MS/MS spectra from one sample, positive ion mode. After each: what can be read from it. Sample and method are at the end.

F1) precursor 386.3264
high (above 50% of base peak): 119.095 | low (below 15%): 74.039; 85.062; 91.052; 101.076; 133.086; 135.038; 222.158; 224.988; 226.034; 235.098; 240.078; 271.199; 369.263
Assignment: Ion formula probably C22H44NO4+. Eluted at 857 s.

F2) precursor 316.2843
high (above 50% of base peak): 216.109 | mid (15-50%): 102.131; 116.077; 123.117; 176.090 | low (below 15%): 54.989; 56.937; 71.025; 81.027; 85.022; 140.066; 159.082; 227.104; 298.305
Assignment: Ion formula probably C18H38NO3+. Some main peaks are unassigned, so the spectrum may be mixed. Eluted at 858 s.

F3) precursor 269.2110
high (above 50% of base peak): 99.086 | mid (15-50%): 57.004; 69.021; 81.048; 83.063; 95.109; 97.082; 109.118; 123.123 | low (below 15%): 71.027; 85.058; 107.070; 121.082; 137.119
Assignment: Composition C16H29O3+; not identified further. A better scan would help confirm this. Some main peaks are unassigned, so the spectrum may be mixed. Eluted at 856 s.

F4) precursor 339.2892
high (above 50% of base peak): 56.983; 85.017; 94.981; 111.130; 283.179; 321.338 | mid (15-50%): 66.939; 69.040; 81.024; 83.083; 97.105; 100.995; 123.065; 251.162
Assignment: Composition C21H39O3+; not identified further. A better scan would help confirm this. Some main peaks are unassigned, so the spectrum may be mixed. Eluted at 857 s.

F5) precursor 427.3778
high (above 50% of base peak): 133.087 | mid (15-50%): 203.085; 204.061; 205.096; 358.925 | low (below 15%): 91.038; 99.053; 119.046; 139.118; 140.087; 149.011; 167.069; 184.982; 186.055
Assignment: Ion formula probably C26H51O4+. Eluted at 858 s.

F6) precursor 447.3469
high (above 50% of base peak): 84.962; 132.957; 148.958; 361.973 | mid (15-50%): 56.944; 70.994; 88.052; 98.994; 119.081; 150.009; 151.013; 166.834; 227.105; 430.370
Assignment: Ion formula probably C28H47O4+. Some main peaks are unassigned, so the spectrum may be mixed. Eluted at 857 s.

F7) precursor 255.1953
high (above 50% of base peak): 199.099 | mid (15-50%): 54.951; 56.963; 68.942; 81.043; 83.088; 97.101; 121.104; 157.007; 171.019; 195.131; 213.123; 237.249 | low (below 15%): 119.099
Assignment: Unknown. Eluted at 857 s.

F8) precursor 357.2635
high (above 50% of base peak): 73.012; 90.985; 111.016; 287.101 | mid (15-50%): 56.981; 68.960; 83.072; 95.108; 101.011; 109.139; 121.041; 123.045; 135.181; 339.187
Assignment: Unknown. Eluted at 857 s.

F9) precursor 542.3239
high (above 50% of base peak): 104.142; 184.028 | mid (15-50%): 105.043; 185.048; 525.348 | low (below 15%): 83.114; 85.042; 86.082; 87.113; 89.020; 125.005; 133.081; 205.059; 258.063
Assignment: Composition C28H49NO7P+; not identified further. A better scan would help confirm this. Eluted at 857 s.

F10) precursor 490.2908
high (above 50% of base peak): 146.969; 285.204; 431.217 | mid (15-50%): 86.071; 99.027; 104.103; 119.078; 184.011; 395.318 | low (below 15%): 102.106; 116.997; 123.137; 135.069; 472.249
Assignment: A weak lead: LPC 14:0, C22H46NO7P, [M+Na]+. Eluted at 857 s.

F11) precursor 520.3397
high (above 50% of base peak): 183.978 | mid (15-50%): 123.138; 185.097; 485.395; 503.393 | low (below 15%): 105.031; 185.957; 202.054; 216.054 [C9H13O4P+•]; 225.051 [C7H14O6P+]; 284.794; 301.022; 378.866; 450.272
Assignment: Ion formula probably C26H51NO7P+. A better scan would help confirm this. Confidence 0.78. Eluted at 857 s.

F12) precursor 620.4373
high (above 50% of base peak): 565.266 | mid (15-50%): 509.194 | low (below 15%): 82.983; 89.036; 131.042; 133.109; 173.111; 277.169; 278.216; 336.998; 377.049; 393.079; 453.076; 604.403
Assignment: Composition C32H62NO10+; not identified further. A better scan would help confirm this. Some main peaks are unassigned, so the spectrum may be mixed. Eluted at 857 s.

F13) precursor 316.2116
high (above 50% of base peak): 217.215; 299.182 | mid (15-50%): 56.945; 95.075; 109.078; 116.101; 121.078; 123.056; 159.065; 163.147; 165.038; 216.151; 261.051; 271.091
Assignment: Ion formula probably C16H30NO5+. Some main peaks are unassigned, so the spectrum may be mixed. Eluted at 857 s.

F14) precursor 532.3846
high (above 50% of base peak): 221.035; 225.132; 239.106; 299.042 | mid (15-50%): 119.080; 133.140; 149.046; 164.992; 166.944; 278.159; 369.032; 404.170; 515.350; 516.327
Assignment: Ion formula probably C28H54NO8+. Some main peaks are unassigned, so the spectrum may be mixed. Eluted at 857 s.

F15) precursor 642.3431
high (above 50% of base peak): 135.058; 191.129 [C12H17NO+•] | mid (15-50%): 475.234 [C29H33NO5+•] | low (below 15%): 106.975; 133.027 [C8H5O2+]; 147.054; 159.040; 161.071; 172.998; 189.093; 325.146 [C23H19NO+•]; 419.140; 457.222 [C26H33O7+]; 569.192
Assignment: Composition C39H48NO7+; not identified further. A better scan would help confirm this. Confidence 0.95. Eluted at 856 s.

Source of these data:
Organism: Homo sapiens
Acquired on: Orbitrap Eclipse
Sample: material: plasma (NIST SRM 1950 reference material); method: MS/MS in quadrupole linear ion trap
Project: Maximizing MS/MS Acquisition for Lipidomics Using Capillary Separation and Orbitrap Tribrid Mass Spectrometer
